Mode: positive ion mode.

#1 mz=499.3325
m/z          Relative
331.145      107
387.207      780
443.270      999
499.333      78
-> Tentative composition C31H48O3P+. Estimated probability 0.59. Elutes at 40.0 min.
Peak assignments: 331.145 C19H24O3P+; 387.207 C23H32O3P+; 443.270 C27H40O3P+ (C4H8 lost); 499.333 precursor

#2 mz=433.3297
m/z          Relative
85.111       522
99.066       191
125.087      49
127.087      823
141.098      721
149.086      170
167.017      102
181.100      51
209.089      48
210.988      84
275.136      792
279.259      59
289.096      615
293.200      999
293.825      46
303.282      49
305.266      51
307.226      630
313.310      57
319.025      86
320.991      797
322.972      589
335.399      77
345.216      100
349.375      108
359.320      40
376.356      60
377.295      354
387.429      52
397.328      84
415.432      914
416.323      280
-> Tentative composition C27H45O4+. A better scan would help confirm this. Much of the strong signal is not assigned to this ion. Elutes at 40.4 min.

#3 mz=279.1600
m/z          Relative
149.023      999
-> Tentatively Dibutyl phthalate, CCCCOC(=O)c1ccccc1C(=O)OCCCC or a related isomer (C16H22O4, [M+H]+). Estimated probability 0.51. Elutes at 40.2 min.
Possible structures for C16H22O4 [M+H]+ (probability): 51% Dibutyl phthalate, CCCCOC(=O)c1ccccc1C(=O)OCCCC; 7% Diisobutyl phthalate, CC(C)COC(=O)c1ccccc1C(=O)OCC(C)C; 5% MEHP, CCCCC(CC)COC(=O)c1ccccc1C(=O)O; 37% other
Peak assignments: 149.023 C8H5O3+

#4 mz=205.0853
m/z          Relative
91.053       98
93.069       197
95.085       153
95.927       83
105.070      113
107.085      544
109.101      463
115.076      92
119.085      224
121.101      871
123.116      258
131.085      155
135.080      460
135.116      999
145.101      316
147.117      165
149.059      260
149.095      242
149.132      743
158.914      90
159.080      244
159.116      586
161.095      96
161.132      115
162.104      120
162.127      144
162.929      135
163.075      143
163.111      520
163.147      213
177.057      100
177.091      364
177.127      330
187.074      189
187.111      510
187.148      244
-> The ion is C12H13O3+. A better scan would help confirm this. Elutes at 40.7 min.

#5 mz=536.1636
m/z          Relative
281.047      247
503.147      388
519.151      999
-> Reads as siloxane background ion. A better scan would help confirm this. Estimated probability 0.93. Elutes at 40.4 min.

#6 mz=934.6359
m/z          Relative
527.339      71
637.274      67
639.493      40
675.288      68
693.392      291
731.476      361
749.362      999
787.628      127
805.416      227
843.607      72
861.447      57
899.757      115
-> Tentative composition C56H88NO10+. A better scan would help confirm this. Much of the strong signal is not assigned to this ion. Elutes at 40.7 min.

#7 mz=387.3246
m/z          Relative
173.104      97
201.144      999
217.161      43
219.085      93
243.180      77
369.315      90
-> Tentative composition C24H44NaO2+. Another ion of the same compound would help confirm this. Much of the strong signal is not assigned to this ion. Elutes at 40.3 min.

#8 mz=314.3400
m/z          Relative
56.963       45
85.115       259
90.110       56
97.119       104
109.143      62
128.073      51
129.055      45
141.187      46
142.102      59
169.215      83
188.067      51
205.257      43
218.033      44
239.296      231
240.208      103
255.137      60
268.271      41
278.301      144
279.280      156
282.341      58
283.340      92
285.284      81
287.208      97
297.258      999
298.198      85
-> Tentative composition C20H44NO+. A better scan would help confirm this. Much of the strong signal is not assigned to this ion. Elutes at 40.6 min.

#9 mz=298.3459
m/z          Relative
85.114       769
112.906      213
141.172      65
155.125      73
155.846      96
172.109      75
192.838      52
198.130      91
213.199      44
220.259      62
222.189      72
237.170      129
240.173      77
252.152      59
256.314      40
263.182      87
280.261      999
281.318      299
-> The ion is C20H44N+. Much of the strong signal is not assigned to this ion. Elutes at 40.8 min.

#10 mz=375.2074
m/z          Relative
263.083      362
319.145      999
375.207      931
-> Precursor loses C4H8 to 319.145. Formula candidates: C23H32ClO2+ (100% of fragment height). Elutes at 40.0 min.

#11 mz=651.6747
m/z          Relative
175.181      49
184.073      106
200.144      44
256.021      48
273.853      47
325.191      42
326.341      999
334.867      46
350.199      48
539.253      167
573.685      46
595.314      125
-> Tentative composition C42H87N2O2+. Estimated probability 0.70. Elutes at 40.1 min.
Peak assignments: 175.181 C9H23N2O+; 326.341 C21H44NO+

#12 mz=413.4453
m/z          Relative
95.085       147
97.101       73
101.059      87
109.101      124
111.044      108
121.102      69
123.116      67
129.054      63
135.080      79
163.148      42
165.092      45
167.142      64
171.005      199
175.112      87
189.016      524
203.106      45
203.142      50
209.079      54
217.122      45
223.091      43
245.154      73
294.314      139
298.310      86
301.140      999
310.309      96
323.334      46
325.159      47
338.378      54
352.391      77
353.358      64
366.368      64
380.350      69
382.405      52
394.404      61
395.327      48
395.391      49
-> Low-mass fragments fit 123.116 C9H15+, 121.102 C9H13+, 109.101 C8H13+, 97.101 C7H13+, 95.085 C7H11+. Elutes at 40.1 min.

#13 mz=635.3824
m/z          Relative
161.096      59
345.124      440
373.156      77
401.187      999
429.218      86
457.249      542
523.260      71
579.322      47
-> Formula candidates: C39H56O5P+ (100% of fragment height). Elutes at 40.6 min.

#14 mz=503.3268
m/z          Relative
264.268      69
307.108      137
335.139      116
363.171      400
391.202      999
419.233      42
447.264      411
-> Tentatively bis(2,4-ditert-butylphenyl) ethyl phosphate, CCOP(=O)(Oc1ccc(C(C)(C)C)cc1C(C)(C)C)Oc1ccc(C(C)(C)C)cc1C(C)(C)C or a related isomer (C30H47O4P, [M+H]+). Estimated probability 0.51. Elutes at 40.9 min.
Possible structures for C30H47O4P [M+H]+ (probability): 47% bis(2,4-ditert-butylphenyl) ethyl phosphate, CCOP(=O)(Oc1ccc(C(C)(C)C)cc1C(C)(C)C)Oc1ccc(C(C)(C)C)cc1C(C)(C)C; 53% other
Peak assignments: 307.108 C16H20O4P+; 335.139 C18H24O4P+; 363.171 C20H28O4P+; 391.202 C22H32O4P+; 419.233 C24H36O4P+ (C6H12 lost); 447.264 C26H40O4P+ (C4H8 lost)

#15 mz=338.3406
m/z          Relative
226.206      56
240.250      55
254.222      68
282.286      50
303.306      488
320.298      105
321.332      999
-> The ion is C22H44NO+. A better scan would help confirm this. Much of the strong signal is not assigned to this ion. Elutes at 41.0 min.

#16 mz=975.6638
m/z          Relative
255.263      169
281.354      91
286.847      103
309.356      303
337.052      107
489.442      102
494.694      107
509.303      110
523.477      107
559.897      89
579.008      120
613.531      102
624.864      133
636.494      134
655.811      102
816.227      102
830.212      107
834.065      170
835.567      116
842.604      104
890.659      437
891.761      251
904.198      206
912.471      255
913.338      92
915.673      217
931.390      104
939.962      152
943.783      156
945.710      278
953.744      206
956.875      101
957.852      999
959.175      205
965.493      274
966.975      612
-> Tentative composition C58H91N2O10+. Another ion of the same compound would help confirm this. Much of the strong signal is not assigned to this ion. Elutes at 40.9 min.

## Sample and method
Species: Homo sapiens
Acquired on: LTQ Orbitrap Velos
Preparation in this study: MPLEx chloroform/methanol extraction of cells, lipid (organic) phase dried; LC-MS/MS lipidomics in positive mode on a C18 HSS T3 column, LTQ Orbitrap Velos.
Sample: method: lipidomics LC-MS/MS, HSST3 column, positive mode; material: primary lung fibroblasts; treatment: mock infection (control); time: 0 h
Data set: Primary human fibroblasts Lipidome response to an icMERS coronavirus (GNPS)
